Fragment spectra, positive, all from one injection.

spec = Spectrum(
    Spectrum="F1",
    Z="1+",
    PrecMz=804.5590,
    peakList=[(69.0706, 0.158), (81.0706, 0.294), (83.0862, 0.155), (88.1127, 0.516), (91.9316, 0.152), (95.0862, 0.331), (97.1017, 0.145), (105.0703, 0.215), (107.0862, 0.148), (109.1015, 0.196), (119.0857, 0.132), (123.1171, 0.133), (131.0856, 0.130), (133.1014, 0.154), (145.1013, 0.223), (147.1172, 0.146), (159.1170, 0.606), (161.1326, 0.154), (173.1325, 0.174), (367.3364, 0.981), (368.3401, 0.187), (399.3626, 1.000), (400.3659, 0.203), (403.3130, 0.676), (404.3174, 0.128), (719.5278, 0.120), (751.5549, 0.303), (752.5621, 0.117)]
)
Fragments with one fitting formula: 161.1326 C12H17+, 159.1170 C12H15+, 147.1172 C11H15+, 145.1013 C11H13+, 133.1014 C10H13+, 131.0856 C10H11+, 123.1171 C9H15+, 119.0857 C9H11+, 109.1015 C8H13+, 107.0862 C8H11+, 105.0703 C8H9+, 97.1017 C7H13+, 95.0862 C7H11+, 88.1127 C5H14N+, 83.0862 C6H11+, 81.0706 C6H9+, 69.0706 C5H9+. Retention 1000 s.

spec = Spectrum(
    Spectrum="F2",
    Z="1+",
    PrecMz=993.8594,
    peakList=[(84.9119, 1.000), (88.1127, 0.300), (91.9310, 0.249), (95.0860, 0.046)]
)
Ion formula probably C63H113N2O6+. Another ion of the same compound would help confirm this. Some main peaks are unassigned, so the spectrum may be mixed. Retention 1000 s.

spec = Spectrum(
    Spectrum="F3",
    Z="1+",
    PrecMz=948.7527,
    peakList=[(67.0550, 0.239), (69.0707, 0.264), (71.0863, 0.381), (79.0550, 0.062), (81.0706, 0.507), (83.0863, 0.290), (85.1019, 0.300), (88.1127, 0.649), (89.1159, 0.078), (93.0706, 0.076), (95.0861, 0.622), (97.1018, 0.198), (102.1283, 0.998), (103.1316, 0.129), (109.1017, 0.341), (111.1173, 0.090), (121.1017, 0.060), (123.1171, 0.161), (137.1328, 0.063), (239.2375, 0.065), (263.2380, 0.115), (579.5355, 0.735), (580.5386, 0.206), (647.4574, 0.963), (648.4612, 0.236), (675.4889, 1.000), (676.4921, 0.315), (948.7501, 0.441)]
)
Fragments with one fitting formula: 137.1328 C10H17+, 123.1171 C9H15+, 121.1017 C9H13+, 111.1173 C8H15+, 109.1017 C8H13+, 102.1283 C6H16N+, 97.1018 C7H13+, 95.0861 C7H11+, 93.0706 C7H9+, 88.1127 C5H14N+, 85.1019 C6H13+, 83.0863 C6H11+, 81.0706 C6H9+, 79.0550 C6H7+, 71.0863 C5H11+, 69.0707 C5H9+, 67.0550 C5H7+. Retention 1002 s.

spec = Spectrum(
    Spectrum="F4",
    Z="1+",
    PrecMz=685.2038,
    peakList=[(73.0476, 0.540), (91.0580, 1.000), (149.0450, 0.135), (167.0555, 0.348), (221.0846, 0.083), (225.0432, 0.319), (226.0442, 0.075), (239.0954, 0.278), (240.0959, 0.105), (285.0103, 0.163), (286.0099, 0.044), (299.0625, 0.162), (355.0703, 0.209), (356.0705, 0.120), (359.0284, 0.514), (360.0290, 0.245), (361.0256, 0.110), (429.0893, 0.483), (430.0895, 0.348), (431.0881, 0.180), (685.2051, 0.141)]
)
Likely siloxane background ion. Retention 1008 s.

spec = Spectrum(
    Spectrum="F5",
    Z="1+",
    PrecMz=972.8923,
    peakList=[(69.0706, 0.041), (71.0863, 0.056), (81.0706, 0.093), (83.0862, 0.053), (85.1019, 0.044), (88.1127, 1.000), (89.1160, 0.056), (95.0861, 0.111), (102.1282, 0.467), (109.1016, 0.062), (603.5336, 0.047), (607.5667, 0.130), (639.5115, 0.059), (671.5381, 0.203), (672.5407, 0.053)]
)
Ion formula probably C62H118NO6+. This scan alone may not settle the call. Retention 1003 s.
Assigned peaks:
69.0706 C5H9+
71.0863 C5H11+
81.0706 C6H9+
83.0862 C6H11+
85.1019 C6H13+
95.0861 C7H11+
109.1016 C8H13+
603.5336 C39H71O4+
607.5667 C39H75O4+

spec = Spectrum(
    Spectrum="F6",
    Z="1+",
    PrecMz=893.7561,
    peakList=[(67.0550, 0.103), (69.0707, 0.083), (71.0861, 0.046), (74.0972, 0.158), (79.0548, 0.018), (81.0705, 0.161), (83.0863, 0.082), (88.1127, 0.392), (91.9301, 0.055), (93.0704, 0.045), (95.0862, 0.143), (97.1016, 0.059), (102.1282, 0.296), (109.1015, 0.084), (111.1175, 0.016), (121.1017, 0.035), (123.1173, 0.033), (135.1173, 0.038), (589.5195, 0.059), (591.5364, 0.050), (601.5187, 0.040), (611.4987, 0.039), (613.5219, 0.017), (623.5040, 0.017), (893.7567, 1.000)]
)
Composition C56H102NaO6+; not identified further. Likely class: Glycerolipids. Retention 996 s.
Assigned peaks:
67.0550 C5H7+
69.0707 C5H9+
71.0861 C5H11+
79.0548 C6H7+
81.0705 C6H9+
83.0863 C6H11+
93.0704 C7H9+
95.0862 C7H11+
97.1016 C7H13+
109.1015 C8H13+
111.1175 C8H15+
121.1017 C9H13+
123.1173 C9H15+
135.1173 C10H15+
623.5040 C39H68NaO4+
893.7567 C56H102NaO6+ (precursor)

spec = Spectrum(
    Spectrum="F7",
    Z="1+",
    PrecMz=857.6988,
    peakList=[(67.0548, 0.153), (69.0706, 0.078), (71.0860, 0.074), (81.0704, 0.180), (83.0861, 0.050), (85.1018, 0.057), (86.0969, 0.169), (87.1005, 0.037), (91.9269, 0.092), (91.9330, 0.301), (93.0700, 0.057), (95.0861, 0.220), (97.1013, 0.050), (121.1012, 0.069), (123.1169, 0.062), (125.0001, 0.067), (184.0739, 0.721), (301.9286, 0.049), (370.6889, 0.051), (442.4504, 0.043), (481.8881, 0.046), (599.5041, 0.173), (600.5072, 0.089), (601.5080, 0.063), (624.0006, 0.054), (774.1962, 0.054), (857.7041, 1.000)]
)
Fragments with one fitting formula: 123.1169 C9H15+, 121.1012 C9H13+, 97.1013 C7H13+, 95.0861 C7H11+, 93.0700 C7H9+, 86.0969 C5H12N+, 85.1018 C6H13+, 83.0861 C6H11+, 81.0704 C6H9+, 71.0860 C5H11+, 69.0706 C5H9+, 67.0548 C5H7+. Retention 1000 s.

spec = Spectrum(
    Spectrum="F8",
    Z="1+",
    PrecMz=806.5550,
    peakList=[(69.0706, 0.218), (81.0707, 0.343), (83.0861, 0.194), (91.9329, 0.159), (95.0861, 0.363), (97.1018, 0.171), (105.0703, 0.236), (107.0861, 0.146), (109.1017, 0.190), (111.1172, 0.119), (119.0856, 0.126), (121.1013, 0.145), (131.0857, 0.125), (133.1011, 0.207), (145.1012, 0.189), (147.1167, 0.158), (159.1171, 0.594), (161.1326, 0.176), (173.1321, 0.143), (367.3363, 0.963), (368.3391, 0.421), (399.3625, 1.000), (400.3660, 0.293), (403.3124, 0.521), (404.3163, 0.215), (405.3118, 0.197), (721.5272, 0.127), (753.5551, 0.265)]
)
Fragments with one fitting formula: 161.1326 C12H17+, 159.1171 C12H15+, 145.1012 C11H13+, 133.1011 C10H13+, 131.0857 C10H11+, 121.1013 C9H13+, 119.0856 C9H11+, 111.1172 C8H15+, 109.1017 C8H13+, 107.0861 C8H11+, 105.0703 C8H9+, 97.1018 C7H13+, 95.0861 C7H11+, 83.0861 C6H11+, 81.0707 C6H9+, 69.0706 C5H9+. Retention 996 s.

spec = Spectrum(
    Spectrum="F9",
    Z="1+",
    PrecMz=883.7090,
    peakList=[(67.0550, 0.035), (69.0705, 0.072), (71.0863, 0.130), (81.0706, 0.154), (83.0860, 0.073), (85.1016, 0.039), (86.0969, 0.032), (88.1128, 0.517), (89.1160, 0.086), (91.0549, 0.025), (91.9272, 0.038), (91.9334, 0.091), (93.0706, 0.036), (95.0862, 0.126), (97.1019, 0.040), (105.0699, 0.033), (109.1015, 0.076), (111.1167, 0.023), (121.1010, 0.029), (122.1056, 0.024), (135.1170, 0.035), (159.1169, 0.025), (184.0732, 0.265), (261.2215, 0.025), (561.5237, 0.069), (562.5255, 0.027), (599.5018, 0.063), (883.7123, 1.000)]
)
Fragments with one fitting formula: 135.1170 C10H15+, 121.1010 C9H13+, 109.1015 C8H13+, 105.0699 C8H9+, 97.1019 C7H13+, 95.0862 C7H11+, 93.0706 C7H9+, 88.1128 C5H14N+, 86.0969 C5H12N+, 85.1016 C6H13+, 83.0860 C6H11+, 81.0706 C6H9+, 71.0863 C5H11+, 69.0705 C5H9+, 67.0550 C5H7+. Retention 998 s.

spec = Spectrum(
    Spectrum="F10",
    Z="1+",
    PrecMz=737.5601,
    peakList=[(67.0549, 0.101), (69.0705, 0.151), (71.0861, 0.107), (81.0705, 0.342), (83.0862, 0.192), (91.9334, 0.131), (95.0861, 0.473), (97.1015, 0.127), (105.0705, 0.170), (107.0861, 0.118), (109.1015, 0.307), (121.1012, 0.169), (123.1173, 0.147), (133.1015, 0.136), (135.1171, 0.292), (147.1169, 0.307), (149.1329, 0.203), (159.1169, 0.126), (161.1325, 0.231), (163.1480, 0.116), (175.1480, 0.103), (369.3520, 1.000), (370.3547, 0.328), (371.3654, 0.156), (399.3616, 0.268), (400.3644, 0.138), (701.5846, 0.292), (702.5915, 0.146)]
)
Neutral losses: HCl to 701.5846. Fragments with one fitting formula: 161.1325 C12H17+, 159.1169 C12H15+, 149.1329 C11H17+, 147.1169 C11H15+, 135.1171 C10H15+, 133.1015 C10H13+, 123.1173 C9H15+, 121.1012 C9H13+, 109.1015 C8H13+, 107.0861 C8H11+, 105.0705 C8H9+, 97.1015 C7H13+, 95.0861 C7H11+, 83.0862 C6H11+, 81.0705 C6H9+, 71.0861 C5H11+, 69.0705 C5H9+, 67.0549 C5H7+. Retention 1004 s.

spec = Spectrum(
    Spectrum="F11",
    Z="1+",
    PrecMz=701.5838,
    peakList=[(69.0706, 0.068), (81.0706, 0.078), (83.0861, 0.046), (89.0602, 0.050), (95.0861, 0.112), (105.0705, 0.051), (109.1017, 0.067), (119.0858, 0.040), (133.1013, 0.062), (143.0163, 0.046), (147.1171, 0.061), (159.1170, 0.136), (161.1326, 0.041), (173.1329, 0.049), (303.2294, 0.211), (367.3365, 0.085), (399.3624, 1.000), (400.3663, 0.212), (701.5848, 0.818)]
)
Ion formula probably C46H78NaO3+. Retention 1002 s.
Assigned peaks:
69.0706 C5H9+
81.0706 C6H9+
83.0861 C6H11+
95.0861 C7H11+
105.0705 C8H9+
109.1017 C8H13+
119.0858 C9H11+
133.1013 C10H13+
147.1171 C11H15+
159.1170 C12H15+
161.1326 C12H17+
173.1329 C13H17+
303.2294 C18H32NaO2+
701.5848 C46H78NaO3+ (precursor)

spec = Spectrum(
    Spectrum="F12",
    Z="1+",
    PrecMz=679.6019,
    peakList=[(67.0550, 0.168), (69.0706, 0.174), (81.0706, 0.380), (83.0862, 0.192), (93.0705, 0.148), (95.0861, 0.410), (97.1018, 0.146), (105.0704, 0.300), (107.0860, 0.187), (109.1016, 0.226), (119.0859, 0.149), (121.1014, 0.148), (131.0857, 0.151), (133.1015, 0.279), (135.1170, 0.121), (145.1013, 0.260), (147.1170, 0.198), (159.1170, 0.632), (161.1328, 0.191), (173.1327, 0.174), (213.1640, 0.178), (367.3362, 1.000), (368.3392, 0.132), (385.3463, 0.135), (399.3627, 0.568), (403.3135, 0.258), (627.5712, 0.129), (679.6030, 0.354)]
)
Ion formula probably C46H79O3+. Another ion of the same compound would help confirm this. Retention 1002 s.
Assigned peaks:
67.0550 C5H7+
69.0706 C5H9+
81.0706 C6H9+
83.0862 C6H11+
93.0705 C7H9+
95.0861 C7H11+
97.1018 C7H13+
105.0704 C8H9+
107.0860 C8H11+
109.1016 C8H13+
119.0859 C9H11+
121.1014 C9H13+
131.0857 C10H11+
133.1015 C10H13+
135.1170 C10H15+
145.1013 C11H13+
147.1170 C11H15+
159.1170 C12H15+
161.1328 C12H17+
173.1327 C13H17+
213.1640 C16H21+
367.3362 C27H43+
385.3463 C27H45O+
399.3627 C28H47O+
627.5712 C42H75O3+ loss of C4H4
679.6030 C46H79O3+ (precursor)

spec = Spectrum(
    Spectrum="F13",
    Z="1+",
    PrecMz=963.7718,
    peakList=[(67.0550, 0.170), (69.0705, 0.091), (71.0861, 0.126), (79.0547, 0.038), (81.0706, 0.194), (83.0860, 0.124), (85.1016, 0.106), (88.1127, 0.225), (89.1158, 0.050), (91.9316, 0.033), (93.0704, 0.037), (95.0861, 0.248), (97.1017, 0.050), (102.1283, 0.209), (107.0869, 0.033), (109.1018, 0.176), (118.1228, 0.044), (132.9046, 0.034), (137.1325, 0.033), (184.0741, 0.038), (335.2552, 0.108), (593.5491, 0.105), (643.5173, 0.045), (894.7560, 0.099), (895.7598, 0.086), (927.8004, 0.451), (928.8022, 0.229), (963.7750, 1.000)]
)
Neutral losses: HCl to 927.8004. Fragments with one fitting formula: 137.1325 C10H17+, 118.1228 C6H16NO+, 109.1018 C8H13+, 107.0869 C8H11+, 102.1283 C6H16N+, 97.1017 C7H13+, 95.0861 C7H11+, 93.0704 C7H9+, 88.1127 C5H14N+, 85.1016 C6H13+, 83.0860 C6H11+, 81.0706 C6H9+, 79.0547 C6H7+, 71.0861 C5H11+, 69.0705 C5H9+, 67.0550 C5H7+. Retention 1000 s.

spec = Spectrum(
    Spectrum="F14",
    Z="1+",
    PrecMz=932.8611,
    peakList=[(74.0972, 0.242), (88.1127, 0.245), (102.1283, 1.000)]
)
Ion formula probably C59H114NO6+. Retention 994 s.

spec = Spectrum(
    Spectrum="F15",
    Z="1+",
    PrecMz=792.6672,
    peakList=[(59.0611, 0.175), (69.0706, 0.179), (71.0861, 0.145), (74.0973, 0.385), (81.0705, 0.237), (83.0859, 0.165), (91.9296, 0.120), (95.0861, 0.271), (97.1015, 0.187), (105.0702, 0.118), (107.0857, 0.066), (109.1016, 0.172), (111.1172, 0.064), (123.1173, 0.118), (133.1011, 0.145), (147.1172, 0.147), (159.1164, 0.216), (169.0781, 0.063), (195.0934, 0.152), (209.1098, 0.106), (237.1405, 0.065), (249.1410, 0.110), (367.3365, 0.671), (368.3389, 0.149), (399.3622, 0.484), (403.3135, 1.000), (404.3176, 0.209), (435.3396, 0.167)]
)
Fragments with one fitting formula: 147.1172 C11H15+, 133.1011 C10H13+, 123.1173 C9H15+, 111.1172 C8H15+, 109.1016 C8H13+, 107.0857 C8H11+, 105.0702 C8H9+, 97.1015 C7H13+, 95.0861 C7H11+, 83.0859 C6H11+, 81.0705 C6H9+, 74.0973 C4H12N+, 71.0861 C5H11+, 69.0706 C5H9+, 59.0611 C2H7N2+. Retention 993 s.

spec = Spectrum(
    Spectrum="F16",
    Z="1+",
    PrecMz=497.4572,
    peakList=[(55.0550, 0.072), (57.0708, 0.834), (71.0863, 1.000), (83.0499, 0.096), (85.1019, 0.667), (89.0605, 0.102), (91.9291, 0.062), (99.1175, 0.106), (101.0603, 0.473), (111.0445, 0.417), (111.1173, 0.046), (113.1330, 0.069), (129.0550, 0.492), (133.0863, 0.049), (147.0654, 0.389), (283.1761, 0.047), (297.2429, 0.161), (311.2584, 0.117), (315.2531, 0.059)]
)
Composition C31H61O4+; not identified further. Likely class: Fatty Acyls. This scan alone may not settle the call. Retention 999 s.
Assigned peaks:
55.0550 C4H7+
57.0708 C4H9+
71.0863 C5H11+
83.0499 C5H7O+
85.1019 C6H13+
99.1175 C7H15+
101.0603 C5H9O2+
111.0445 C6H7O2+
111.1173 C8H15+
113.1330 C8H17+
129.0550 C6H9O3+
147.0654 C6H11O4+
297.2429 C18H33O3+
311.2584 C19H35O3+ loss of C12H26O
315.2531 C18H35O4+ loss of C13H26

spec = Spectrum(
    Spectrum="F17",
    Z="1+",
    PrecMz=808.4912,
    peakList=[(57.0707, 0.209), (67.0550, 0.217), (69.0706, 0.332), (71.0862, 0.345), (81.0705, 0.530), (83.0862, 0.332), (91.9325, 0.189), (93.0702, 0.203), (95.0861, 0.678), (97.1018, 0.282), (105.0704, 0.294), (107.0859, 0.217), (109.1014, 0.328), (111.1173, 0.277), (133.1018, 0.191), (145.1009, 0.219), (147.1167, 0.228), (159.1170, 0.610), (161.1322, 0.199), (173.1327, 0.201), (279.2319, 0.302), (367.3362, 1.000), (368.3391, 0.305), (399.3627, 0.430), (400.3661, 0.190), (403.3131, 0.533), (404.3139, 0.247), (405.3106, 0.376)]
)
Fragments with one fitting formula: 173.1327 C13H17+, 159.1170 C12H15+, 133.1018 C10H13+, 111.1173 C8H15+, 109.1014 C8H13+, 107.0859 C8H11+, 105.0704 C8H9+, 97.1018 C7H13+, 95.0861 C7H11+, 93.0702 C7H9+, 83.0862 C6H11+, 81.0705 C6H9+, 71.0862 C5H11+, 69.0706 C5H9+, 67.0550 C5H7+, 57.0707 C4H9+. Retention 1001 s.

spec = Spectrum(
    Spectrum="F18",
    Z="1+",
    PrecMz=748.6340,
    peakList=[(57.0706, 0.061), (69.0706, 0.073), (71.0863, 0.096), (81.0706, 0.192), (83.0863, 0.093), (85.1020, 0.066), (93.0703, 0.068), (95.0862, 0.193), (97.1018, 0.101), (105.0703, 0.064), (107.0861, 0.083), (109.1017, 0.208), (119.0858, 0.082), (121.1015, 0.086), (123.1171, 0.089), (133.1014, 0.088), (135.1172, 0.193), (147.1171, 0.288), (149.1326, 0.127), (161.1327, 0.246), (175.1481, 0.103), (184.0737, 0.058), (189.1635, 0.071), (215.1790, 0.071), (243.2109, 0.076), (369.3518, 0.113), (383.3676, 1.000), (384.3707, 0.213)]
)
Fragments with one fitting formula: 161.1327 C12H17+, 149.1326 C11H17+, 147.1171 C11H15+, 135.1172 C10H15+, 133.1014 C10H13+, 123.1171 C9H15+, 121.1015 C9H13+, 119.0858 C9H11+, 109.1017 C8H13+, 107.0861 C8H11+, 105.0703 C8H9+, 97.1018 C7H13+, 95.0862 C7H11+, 93.0703 C7H9+, 85.1020 C6H13+, 83.0863 C6H11+, 81.0706 C6H9+, 71.0863 C5H11+, 69.0706 C5H9+, 57.0706 C4H9+. Retention 998 s.

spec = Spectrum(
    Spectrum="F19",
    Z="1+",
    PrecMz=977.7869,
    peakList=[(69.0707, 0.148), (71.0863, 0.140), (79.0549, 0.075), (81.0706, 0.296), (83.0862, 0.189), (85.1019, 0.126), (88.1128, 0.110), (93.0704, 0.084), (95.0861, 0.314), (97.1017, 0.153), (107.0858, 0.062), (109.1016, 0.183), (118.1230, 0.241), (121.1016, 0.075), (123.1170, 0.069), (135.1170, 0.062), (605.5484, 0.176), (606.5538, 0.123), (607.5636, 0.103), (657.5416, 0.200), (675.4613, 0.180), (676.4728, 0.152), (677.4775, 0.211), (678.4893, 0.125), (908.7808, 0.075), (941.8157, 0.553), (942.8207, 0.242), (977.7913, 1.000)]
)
Neutral losses: HCl to 941.8157. Fragments with one fitting formula: 135.1170 C10H15+, 123.1170 C9H15+, 121.1016 C9H13+, 118.1230 C6H16NO+, 109.1016 C8H13+, 107.0858 C8H11+, 97.1017 C7H13+, 95.0861 C7H11+, 93.0704 C7H9+, 88.1128 C5H14N+, 85.1019 C6H13+, 83.0862 C6H11+, 81.0706 C6H9+, 79.0549 C6H7+, 71.0863 C5H11+, 69.0707 C5H9+. Retention 1004 s.

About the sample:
Organism: Homo sapiens
Mass spectrometer: Q-Exactive
Preparation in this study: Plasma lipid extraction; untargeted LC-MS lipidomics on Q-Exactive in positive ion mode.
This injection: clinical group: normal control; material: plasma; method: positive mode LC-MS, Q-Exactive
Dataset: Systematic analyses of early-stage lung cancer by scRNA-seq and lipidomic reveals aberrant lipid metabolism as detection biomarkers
